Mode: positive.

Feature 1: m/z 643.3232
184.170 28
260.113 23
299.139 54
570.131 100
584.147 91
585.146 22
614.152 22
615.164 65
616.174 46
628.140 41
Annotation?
No confident formula. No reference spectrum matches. RT = 2.4 min

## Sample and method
Sample origin: Homo sapiens
Acquired on: LTQ Velos ETD
Study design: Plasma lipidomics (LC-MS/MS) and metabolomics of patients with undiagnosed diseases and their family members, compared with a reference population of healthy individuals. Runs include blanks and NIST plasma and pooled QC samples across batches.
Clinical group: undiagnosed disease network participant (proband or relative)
Method: LC-MS/MS lipidomics, positive mode
Material: blood plasma
Dataset: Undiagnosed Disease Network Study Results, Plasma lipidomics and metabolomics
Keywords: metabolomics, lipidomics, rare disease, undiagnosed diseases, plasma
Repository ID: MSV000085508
